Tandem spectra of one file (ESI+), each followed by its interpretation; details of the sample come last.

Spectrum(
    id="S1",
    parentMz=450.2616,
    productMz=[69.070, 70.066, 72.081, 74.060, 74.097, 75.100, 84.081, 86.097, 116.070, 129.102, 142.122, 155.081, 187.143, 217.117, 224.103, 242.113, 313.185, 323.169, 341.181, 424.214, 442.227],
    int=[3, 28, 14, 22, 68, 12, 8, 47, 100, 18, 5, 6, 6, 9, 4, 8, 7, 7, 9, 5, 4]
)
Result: Low-mass fragments fit 116.070 C5H10NO2+, 86.097 C5H12N+, 84.081 C5H10N+, 74.097 C4H12N+, 74.060 C3H8NO+, 72.081 C4H10N+, 70.066 C4H8N+. RT 9.1 min.

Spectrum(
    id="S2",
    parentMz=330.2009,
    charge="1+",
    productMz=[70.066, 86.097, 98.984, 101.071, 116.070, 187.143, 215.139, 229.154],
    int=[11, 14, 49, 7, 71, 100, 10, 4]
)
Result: Ion C15H28N3O5+, likely [M+H]+ of C15H27N3O5; structure open. Likely class: Carboxylic acids and derivatives. RT 9.1 min.
Peak formulas, by exact mass: m/z 215.139 C10H19N2O3+ | m/z 187.143 C9H19N2O2+ | m/z 116.070 C5H10NO2+ | m/z 101.071 C4H9N2O+ | m/z 86.097 C5H12N+ | m/z 70.066 C4H8N+
Ranked candidates for C15H27N3O5 [M+H]+: 0.17 Thr-Ile-Pro, CCC(C)C(NC(=O)C(N)C(C)O)C(=O)N1CCCC1C(=O)O | 0.09 Thr-Leu-Pro, CC(C)CC(NC(=O)C(N)C(C)O)C(=O)N1CCCC1C(=O)O | 0.74 none of these

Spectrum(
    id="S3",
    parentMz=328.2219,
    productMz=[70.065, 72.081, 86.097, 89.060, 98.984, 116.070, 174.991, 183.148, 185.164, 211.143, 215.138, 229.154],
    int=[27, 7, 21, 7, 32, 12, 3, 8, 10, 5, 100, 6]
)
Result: Tentatively CCC(C)C(NC(=O)C1CCCN1C(=O)C(N)C(C)C)C(=O)O or a related isomer (C16H29N3O4, [M+H]+). RT 9.4 min.
Peak formulas, by exact mass: m/z 229.154 C11H21N2O3+ (loss of C5H9NO) | m/z 215.138 C10H19N2O3+ | m/z 211.143 C11H19N2O2+ | m/z 185.164 C10H21N2O+ | m/z 183.148 C10H19N2O+ | m/z 116.070 C5H10NO2+ | m/z 86.097 C5H12N+ | m/z 72.081 C4H10N+ | m/z 70.065 C4H8N+
Ranked candidates for C16H29N3O4 [M+H]+: 0.28 Ile-Pro-Val, CCC(C)C(N)C(=O)N1CCCC1C(=O)NC(C(=O)O)C(C)C | 0.10 Leu-Pro-Val, CC(C)CC(N)C(=O)N1CCCC1C(=O)NC(C(=O)O)C(C)C | 0.03 CCC(C)C(NC(=O)C1CCCN1C(=O)C(N)C(C)C)C(=O)O | 0.59 none of these

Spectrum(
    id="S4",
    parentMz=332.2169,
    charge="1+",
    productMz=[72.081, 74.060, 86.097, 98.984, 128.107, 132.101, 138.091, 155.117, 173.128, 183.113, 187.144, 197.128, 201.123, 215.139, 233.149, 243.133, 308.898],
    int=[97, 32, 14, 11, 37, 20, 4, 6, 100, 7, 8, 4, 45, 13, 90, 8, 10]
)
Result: Ion C15H30N3O5+, likely [M+H]+ of C15H29N3O5; structure open. Likely class: Polypeptides. RT 9.6 min.
Peak formulas, by exact mass: m/z 243.133 C11H19N2O4+ (loss of C4H11NO) | m/z 233.149 C10H21N2O4+ (loss of C5H9NO) | m/z 215.139 C10H19N2O3+ | m/z 201.123 C9H17N2O3+ | m/z 187.144 C9H19N2O2+ | m/z 183.113 C9H15N2O2+ | m/z 173.128 C8H17N2O2+ | m/z 155.117 C8H15N2O+ | m/z 132.101 C6H14NO2+ | m/z 128.107 C7H14NO+ | m/z 86.097 C5H12N+ | m/z 74.060 C3H8NO+ | m/z 72.081 C4H10N+
Ranked candidates for C15H29N3O5 [M+H]+: 0.16 Val-Thr-Leu, CC(C)CC(NC(=O)C(NC(=O)C(N)C(C)C)C(C)O)C(=O)O | 0.06 Val-Thr-Ile, CCC(C)C(NC(=O)C(NC(=O)C(N)C(C)C)C(C)O)C(=O)O | 0.78 none of these

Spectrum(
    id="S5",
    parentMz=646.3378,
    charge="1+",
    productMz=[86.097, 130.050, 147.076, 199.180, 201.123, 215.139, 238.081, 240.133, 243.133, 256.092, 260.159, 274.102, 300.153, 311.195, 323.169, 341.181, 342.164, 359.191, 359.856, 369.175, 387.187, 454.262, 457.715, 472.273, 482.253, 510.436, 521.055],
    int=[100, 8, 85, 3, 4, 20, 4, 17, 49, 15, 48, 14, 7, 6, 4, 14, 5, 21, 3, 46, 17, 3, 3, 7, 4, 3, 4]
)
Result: Ion formula probably C27H48N7O11+. RT 9.1 min.
Peak formulas, by exact mass: m/z 342.164 C15H24N3O6+ | m/z 274.102 C10H16N3O6+ | m/z 260.159 C11H22N3O4+ | m/z 256.092 C10H14N3O5+ | m/z 243.133 C11H19N2O4+ | m/z 240.133 C11H18N3O3+ | m/z 238.081 C10H12N3O4+ | m/z 215.139 C10H19N2O3+ | m/z 201.123 C9H17N2O3+ | m/z 147.076 C5H11N2O3+ | m/z 130.050 C5H8NO3+ | m/z 86.097 C5H12N+

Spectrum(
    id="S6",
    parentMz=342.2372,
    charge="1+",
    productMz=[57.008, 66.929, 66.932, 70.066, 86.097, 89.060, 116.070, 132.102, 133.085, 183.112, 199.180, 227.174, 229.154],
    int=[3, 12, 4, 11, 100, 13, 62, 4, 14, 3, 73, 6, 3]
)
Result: Tentatively Ile-Ile-Pro, CCC(C)C(N)C(=O)NC(C(=O)N1CCCC1C(=O)O)C(C)CC or a related isomer (C17H31N3O4, [M+H]+). Likely class: Carboxylic acids and derivatives. RT 9.5 min.
Peak formulas, by exact mass: m/z 199.180 C11H23N2O+ | m/z 132.102 C6H14NO2+ | m/z 116.070 C5H10NO2+ | m/z 86.097 C5H12N+ | m/z 70.066 C4H8N+
Ranked candidates for C17H31N3O4 [M+H]+: 0.25 Ile-Ile-Pro, CCC(C)C(N)C(=O)NC(C(=O)N1CCCC1C(=O)O)C(C)CC | 0.08 Ile-Leu-Pro, CCC(C)C(N)C(=O)NC(CC(C)C)C(=O)N1CCCC1C(=O)O | 0.05 Leu-Ile-Pro, CCC(C)C(NC(=O)C(N)CC(C)C)C(=O)N1CCCC1C(=O)O | 0.05 Leu-Leu-Pro, CC(C)CC(N)C(=O)NC(CC(C)C)C(=O)N1CCCC1C(=O)O | 0.57 none of these

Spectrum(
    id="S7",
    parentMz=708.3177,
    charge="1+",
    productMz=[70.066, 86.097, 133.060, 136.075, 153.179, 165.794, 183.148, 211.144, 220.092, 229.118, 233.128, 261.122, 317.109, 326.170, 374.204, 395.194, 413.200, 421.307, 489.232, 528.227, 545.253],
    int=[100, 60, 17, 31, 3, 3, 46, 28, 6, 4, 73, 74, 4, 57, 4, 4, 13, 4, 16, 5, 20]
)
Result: Low-mass fragments fit 86.097 C5H12N+, 70.066 C4H8N+. RT 9.1 min.

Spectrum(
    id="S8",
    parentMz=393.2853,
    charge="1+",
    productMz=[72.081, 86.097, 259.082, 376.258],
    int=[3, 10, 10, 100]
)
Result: Ranked ion formulas (unconfirmed): C21H37N4O3+ 0.80. If right, neutral C21H36N4O3, [M+H]+. Assuming C21H37N4O3+: main product ions: 376.258 C21H34N3O3+, 86.097 C5H12N+. RT 9.1 min.

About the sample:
Organism or sample type: Olleya algicola
Mass spectrometer: Q Exactive Plus
Preparation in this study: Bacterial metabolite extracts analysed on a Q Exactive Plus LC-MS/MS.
Setting: Wadden Sea isolate
Material: bacterial metabolite extract
Study: microbeMASST submission MPI Bremen
Keywords: Bacteria, Metabolite extract
